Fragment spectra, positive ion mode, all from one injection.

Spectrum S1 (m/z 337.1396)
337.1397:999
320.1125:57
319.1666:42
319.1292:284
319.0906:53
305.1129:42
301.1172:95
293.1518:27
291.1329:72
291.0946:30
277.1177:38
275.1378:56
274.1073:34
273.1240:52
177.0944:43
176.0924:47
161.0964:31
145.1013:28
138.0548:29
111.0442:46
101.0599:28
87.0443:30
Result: C16H21N2O6+; most likely C16H20N2O6 as [M+H]+. No structure assigned. Estimated probability 0.75. Retention 2.2 min.
Assigned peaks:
- 87.0443 C4H7O2+
- 101.0599 C5H9O2+
- 111.0442 C6H7O2+
- 138.0548 C7H8NO2+ (C9H13NO4 lost)
- 145.1013 C11H13+ (C5H8N2O6 lost)
- 161.0964 C11H13O+ (C5H8N2O5 lost)
- 176.0924 C7H14NO4+ (C9H7NO2 lost)
- 273.1240 C15H17N2O3+ (CH2O2 + H2O lost)
- 274.1073 C15H16NO4+ (CH5NO2 lost)
- 277.1177 C14H17N2O4+ (C2H4O2 lost)
- 305.1129 C15H17N2O5+ (CH4O lost)
- 319.1292 C16H19N2O5+ (H2O lost)
- 320.1125 C16H18NO6+ (NH3 lost)
- 337.1397 C16H21N2O6+ (precursor)

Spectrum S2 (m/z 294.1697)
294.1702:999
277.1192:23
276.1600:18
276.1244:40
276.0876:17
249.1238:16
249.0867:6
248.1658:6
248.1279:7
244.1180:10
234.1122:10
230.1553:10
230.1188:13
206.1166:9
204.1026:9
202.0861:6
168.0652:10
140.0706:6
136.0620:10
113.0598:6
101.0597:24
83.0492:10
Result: Tentative composition C16H24NO4+. This scan alone may not settle the call. Retention 2.1 min.

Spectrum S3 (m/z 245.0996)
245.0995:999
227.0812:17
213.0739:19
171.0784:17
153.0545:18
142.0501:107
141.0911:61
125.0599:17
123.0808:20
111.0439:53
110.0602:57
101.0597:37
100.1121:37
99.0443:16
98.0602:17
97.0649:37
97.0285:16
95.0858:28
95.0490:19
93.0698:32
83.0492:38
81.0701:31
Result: C9H18NaO6+; most likely C9H18O6 as [M+Na]+. No structure assigned. This scan alone may not settle the call. Estimated probability 0.81. Retention 1.9 min.
Assigned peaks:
- 81.0701 C6H9+ (C3H9NaO6 lost)
- 83.0492 C5H7O+ (C4H11NaO5 lost)
- 93.0698 C7H9+ (C2H9NaO6 lost)
- 95.0490 C6H7O+ (C3H11NaO5 lost)
- 95.0858 C7H11+ (C2H7NaO6 lost)
- 97.0285 C5H5O2+ (C4H13NaO4 lost)
- 97.0649 C6H9O+ (C3H9NaO5 lost)
- 99.0443 C5H7O2+ (C4H11NaO4 lost)
- 101.0597 C5H9O2+ (C4H9NaO4 lost)
- 111.0439 C6H7O2+ (C3H11NaO4 lost)
- 123.0808 C8H11O+ (CH7NaO5 lost)
- 125.0599 C7H9O2+ (C2H9NaO4 lost)
- 141.0911 C8H13O2+ (CH5NaO4 lost)
- 153.0545 C8H9O3+ (CH9NaO3 lost)
- 213.0739 C8H14NaO5+ (CH4O lost)
- 245.0995 C9H18NaO6+ (precursor)

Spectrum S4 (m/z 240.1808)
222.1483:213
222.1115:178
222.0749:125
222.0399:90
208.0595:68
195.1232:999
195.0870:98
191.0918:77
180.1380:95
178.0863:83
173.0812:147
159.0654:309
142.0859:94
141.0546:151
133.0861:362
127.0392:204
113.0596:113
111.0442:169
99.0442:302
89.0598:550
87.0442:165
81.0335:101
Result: C10H26NO5+; most likely C10H22O5 as [M+NH4]+. No structure assigned. This scan alone may not settle the call. Estimated probability 0.85. Retention 1.8 min.
Assigned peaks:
- 81.0335 C5H5O+ (C5H21NO4 lost)
- 87.0442 C4H7O2+ (C6H19NO3 lost)
- 89.0598 C4H9O2+ (C6H17NO3 lost)
- 99.0442 C5H7O2+ (C5H19NO3 lost)
- 111.0442 C6H7O2+ (C4H19NO3 lost)
- 113.0596 C6H9O2+ (C4H17NO3 lost)
- 195.1232 C8H19O5+ (C2H7N lost)

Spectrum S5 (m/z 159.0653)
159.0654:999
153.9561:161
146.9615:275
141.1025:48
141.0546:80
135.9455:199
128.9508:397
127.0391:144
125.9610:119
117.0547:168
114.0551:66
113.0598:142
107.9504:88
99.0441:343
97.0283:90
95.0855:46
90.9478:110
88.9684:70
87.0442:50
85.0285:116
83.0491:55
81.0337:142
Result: The ion is C7H11O4+. Possibly formed in the source. Retention 1.9 min.

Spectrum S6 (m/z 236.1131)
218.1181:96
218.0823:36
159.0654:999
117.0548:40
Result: Likely triacetin, CC(=O)OCC(COC(C)=O)OC(C)=O (C9H14O6, [M+NH4]+). Estimated probability 0.82. Retention 1.9 min.
Candidates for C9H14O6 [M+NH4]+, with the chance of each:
- triacetin, CC(=O)OCC(COC(C)=O)OC(C)=O 82%
- 1,1-diacetyloxypropan-2-yl acetate, CC(=O)OC(C)C(OC(C)=O)OC(C)=O 4%
- none of these 14%
Assigned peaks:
- 159.0654 C7H11O4+ (C2H7NO2 lost)

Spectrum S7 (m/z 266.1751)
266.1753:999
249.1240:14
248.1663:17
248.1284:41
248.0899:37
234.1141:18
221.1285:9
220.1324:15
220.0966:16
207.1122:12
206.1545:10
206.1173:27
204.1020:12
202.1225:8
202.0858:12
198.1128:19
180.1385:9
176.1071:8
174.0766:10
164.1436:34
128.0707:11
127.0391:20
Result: The ion is C15H24NO3+. This scan alone may not settle the call. Retention 2.2 min.

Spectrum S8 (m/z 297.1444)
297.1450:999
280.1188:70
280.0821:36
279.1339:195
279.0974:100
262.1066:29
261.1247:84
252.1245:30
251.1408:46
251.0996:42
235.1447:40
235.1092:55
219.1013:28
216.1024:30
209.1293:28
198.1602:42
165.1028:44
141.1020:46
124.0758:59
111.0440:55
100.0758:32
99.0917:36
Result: Tentative composition C14H21N2O5+. Estimated probability 0.75. Retention 2.0 min.
Assigned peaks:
- 99.0917 C5H11N2+ (C9H10O5 lost)
- 100.0758 C5H10NO+ (C9H11NO4 lost)
- 111.0440 C6H7O2+ (C8H14N2O3 lost)
- 124.0758 C7H10NO+ (C7H11NO4 lost)
- 141.1020 C7H13N2O+ (C7H8O4 lost)
- 165.1028 C9H13N2O+ (C5H8O4 lost)
- 209.1293 C11H17N2O2+ (C3H4O3 lost)
- 216.1024 C13H14NO2+ (CH7NO3 lost)
- 219.1013 C13H15O3+ (CH6N2O2 lost)
- 235.1447 C13H19N2O2+ (CH2O3 lost)
- 261.1247 C14H17N2O3+ (2 H2O lost)
- 262.1066 C14H16NO4+ (H2O + NH3 lost)
- 279.1339 C14H19N2O4+ (H2O lost)
- 280.1188 C14H18NO5+ (NH3 lost)
- 297.1450 C14H21N2O5+ (precursor)

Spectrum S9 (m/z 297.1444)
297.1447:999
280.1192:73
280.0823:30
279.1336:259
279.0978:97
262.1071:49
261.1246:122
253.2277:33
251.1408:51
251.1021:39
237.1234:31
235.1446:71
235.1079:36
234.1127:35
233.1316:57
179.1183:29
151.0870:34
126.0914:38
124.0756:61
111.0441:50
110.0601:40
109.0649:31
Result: Tentative composition C14H21N2O5+. Estimated probability 0.76. Retention 2.2 min.
Assigned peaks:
- 109.0649 C7H9O+ (C7H12N2O4 lost)
- 110.0601 C6H8NO+ (C8H13NO4 lost)
- 111.0441 C6H7O2+ (C8H14N2O3 lost)
- 124.0756 C7H10NO+ (C7H11NO4 lost)
- 126.0914 C7H12NO+ (C7H9NO4 lost)
- 151.0870 C8H11N2O+ (C6H10O4 lost)
- 179.1183 C10H15N2O+ (C4H6O4 lost)
- 234.1127 C13H16NO3+ (CH5NO2 lost)
- 235.1079 C12H15N2O3+ (C2H6O2 lost)
- 235.1446 C13H19N2O2+ (CH2O3 lost)
- 237.1234 C12H17N2O3+ (C2H4O2 lost)
- 251.1021 C12H15N2O4+ (C2H6O lost)
- 261.1246 C14H17N2O3+ (2 H2O lost)
- 262.1071 C14H16NO4+ (H2O + NH3 lost)
- 279.1336 C14H19N2O4+ (H2O lost)
- 280.1192 C14H18NO5+ (NH3 lost)
- 297.1447 C14H21N2O5+ (precursor)

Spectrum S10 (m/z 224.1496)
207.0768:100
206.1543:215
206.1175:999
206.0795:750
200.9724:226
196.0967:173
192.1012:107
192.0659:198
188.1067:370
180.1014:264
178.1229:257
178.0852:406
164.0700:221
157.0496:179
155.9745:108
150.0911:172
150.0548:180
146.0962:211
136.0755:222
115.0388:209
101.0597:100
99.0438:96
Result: Tentative composition C9H22NO5+. This ion alone may not settle the call. Retention 2.0 min.

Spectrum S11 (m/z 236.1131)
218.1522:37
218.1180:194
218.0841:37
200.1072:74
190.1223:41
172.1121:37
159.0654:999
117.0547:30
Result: Likely triacetin, CC(=O)OCC(COC(C)=O)OC(C)=O (C9H14O6, [M+NH4]+). Estimated probability 0.82. Retention 2.2 min.
Candidates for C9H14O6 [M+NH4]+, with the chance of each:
- triacetin, CC(=O)OCC(COC(C)=O)OC(C)=O 82%
- 1,1-diacetyloxypropan-2-yl acetate, CC(=O)OC(C)C(OC(C)=O)OC(C)=O 4%
- none of these 14%
Assigned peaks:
- 159.0654 C7H11O4+ (C2H7NO2 lost)

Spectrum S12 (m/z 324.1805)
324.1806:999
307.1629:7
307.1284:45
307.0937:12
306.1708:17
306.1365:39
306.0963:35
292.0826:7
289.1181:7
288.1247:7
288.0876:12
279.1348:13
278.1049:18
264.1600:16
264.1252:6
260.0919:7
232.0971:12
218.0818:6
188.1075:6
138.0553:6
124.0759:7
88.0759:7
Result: Tentative composition C17H26NO5+. This ion alone may not settle the call. Retention 2.1 min.

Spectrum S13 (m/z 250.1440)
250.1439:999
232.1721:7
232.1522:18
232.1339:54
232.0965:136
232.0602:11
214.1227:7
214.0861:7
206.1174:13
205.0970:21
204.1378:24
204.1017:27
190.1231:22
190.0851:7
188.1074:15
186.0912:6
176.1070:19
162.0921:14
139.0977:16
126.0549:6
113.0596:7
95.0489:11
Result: The ion is C14H20NO3+. Retention 2.2 min.

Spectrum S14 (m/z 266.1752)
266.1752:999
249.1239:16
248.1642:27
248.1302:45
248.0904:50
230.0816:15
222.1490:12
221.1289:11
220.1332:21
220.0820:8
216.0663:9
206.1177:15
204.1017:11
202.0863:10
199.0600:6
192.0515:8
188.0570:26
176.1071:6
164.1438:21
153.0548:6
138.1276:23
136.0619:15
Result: Tentative composition C15H24NO3+. This scan alone may not settle the call. Retention 1.8 min.

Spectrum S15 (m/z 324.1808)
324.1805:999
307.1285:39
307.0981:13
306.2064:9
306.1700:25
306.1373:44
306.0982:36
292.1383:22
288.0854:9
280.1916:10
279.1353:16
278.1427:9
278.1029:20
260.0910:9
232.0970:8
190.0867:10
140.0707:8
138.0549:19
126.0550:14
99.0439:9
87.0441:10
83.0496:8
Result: Precursor loses H2O to 306.1700, CO2 to 280.1916. Fragments with one fitting formula: 140.0707 C7H10NO2+, 138.0549 C7H8NO2+, 126.0550 C6H8NO2+, 99.0439 C5H7O2+, 87.0441 C4H7O2+, 83.0496 C5H7O+. Retention 2.0 min.

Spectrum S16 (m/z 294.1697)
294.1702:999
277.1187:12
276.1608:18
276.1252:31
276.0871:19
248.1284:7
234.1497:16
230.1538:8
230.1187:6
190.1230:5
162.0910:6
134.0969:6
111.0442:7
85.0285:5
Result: Precursor loses C2H6O to 248.1284, C2H4O2 to 234.1497, CH2O2 + H2O to 230.1538. Fragments with one fitting formula: 134.0969 C9H12N+, 111.0442 C6H7O2+, 85.0285 C4H5O2+. Retention 1.8 min.

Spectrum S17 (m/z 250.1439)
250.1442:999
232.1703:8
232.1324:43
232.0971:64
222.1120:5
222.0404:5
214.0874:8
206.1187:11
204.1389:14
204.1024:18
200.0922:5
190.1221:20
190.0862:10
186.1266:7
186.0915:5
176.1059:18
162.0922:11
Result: The ion is C14H20NO3+. Retention 2.0 min.

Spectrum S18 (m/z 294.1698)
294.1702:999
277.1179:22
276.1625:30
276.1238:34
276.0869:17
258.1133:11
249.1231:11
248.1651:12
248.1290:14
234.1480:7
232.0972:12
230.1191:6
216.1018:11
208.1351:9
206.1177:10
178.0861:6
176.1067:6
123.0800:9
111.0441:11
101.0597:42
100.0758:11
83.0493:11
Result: Tentative composition C16H24NO4+. This scan alone may not settle the call. Estimated probability 0.79. Retention 2.2 min.
Assigned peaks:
- 83.0493 C5H7O+
- 100.0758 C5H10NO+ (C11H14O3 lost)
- 101.0597 C5H9O2+ (C11H15NO2 lost)
- 111.0441 C6H7O2+ (C10H17NO2 lost)
- 123.0800 C8H11O+ (C8H13NO3 lost)
- 176.1067 C11H14NO+ (C5H10O3 lost)
- 178.0861 C10H12NO2+ (C6H12O2 lost)
- 206.1177 C12H16NO2+ (C4H8O2 lost)
- 216.1018 C13H14NO2+ (C3H10O2 lost)
- 232.0972 C13H14NO3+ (C3H10O lost)
- 248.1290 C14H18NO3+ (C2H6O lost)
- 248.1651 C15H22NO2+ (CH2O2 lost)
- 294.1702 C16H24NO4+ (precursor)

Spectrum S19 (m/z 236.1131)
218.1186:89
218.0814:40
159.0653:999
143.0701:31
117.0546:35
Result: Likely triacetin, CC(=O)OCC(COC(C)=O)OC(C)=O (C9H14O6, [M+NH4]+). Estimated probability 0.81. Retention 2.0 min.
Candidates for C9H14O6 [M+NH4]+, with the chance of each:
- triacetin, CC(=O)OCC(COC(C)=O)OC(C)=O 81%
- 1,1-diacetyloxypropan-2-yl acetate, CC(=O)OC(C)C(OC(C)=O)OC(C)=O 4%
- none of these 15%
Assigned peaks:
- 159.0653 C7H11O4+ (C2H7NO2 lost)

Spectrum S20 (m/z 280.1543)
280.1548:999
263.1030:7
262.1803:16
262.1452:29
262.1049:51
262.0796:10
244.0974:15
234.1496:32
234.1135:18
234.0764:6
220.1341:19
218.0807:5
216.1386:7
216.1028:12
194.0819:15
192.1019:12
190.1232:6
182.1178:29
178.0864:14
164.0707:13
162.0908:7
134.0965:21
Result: Tentative composition C15H22NO4+. Estimated probability 0.80. Retention 1.9 min.
Assigned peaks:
- 134.0965 C9H12N+ (C6H10O4 lost)
- 162.0908 C10H12NO+ (C5H10O3 lost)
- 164.0707 C9H10NO2+ (C6H12O2 lost)
- 178.0864 C10H12NO2+ (C5H10O2 lost)
- 182.1178 C10H16NO2+ (C5H6O2 lost)
- 190.1232 C12H16NO+ (C3H6O3 lost)
- 192.1019 C11H14NO2+ (C4H8O2 lost)
- 194.0819 C10H12NO3+ (C5H10O lost)
- 216.1028 C13H14NO2+ (C2H8O2 lost)
- 216.1386 C14H18NO+ (CH2O2 + H2O lost)
- 218.0807 C12H12NO3+ (C3H10O lost)
- 220.1341 C13H18NO2+ (C2H4O2 lost)
- 234.1135 C13H16NO3+ (C2H6O lost)
- 234.1496 C14H20NO2+ (CH2O2 lost)
- 280.1548 C15H22NO4+ (precursor)

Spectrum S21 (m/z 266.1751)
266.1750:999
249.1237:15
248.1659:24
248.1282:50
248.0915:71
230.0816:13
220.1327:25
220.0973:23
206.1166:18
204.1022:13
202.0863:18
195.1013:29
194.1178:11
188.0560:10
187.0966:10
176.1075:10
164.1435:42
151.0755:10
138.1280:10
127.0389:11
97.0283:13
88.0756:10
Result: Tentative composition C15H24NO3+. Retention 1.9 min.

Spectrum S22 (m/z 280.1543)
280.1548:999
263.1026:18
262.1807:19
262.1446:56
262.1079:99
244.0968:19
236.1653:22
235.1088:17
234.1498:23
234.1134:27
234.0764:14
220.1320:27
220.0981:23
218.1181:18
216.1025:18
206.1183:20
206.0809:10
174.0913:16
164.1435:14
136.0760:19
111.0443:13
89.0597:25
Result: Tentative composition C15H22NO4+. Estimated probability 0.80. Retention 2.2 min.
Assigned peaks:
- 111.0443 C6H7O2+ (C9H15NO2 lost)
- 136.0760 C8H10NO+ (C7H12O3 lost)
- 164.1435 C11H18N+ (C4H4O4 lost)
- 174.0913 C11H12NO+ (C4H10O3 lost)
- 206.0809 C11H12NO3+ (C4H10O lost)
- 206.1183 C12H16NO2+ (C3H6O2 lost)
- 216.1025 C13H14NO2+ (C2H8O2 lost)
- 218.1181 C13H16NO2+ (C2H6O2 lost)
- 234.1134 C13H16NO3+ (C2H6O lost)
- 234.1498 C14H20NO2+ (CH2O2 lost)
- 236.1653 C14H22NO2+ (CO2 lost)
- 262.1446 C15H20NO3+ (H2O lost)
- 280.1548 C15H22NO4+ (precursor)

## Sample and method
Study organism: Coral reef
Preparation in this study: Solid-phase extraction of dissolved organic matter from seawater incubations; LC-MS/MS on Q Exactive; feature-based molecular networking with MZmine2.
Study design: Exudates released by coral reef primary producers (two corals and three algal types) from Mo'orea were profiled by untargeted LC-MS/MS in incubation experiments. The design compares producer incubations with control seawater aquaria, in day and night incubations.
Material: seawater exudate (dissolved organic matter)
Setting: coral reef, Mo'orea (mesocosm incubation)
Study: IIN - Coral Reef Metabolites Moorea
Repository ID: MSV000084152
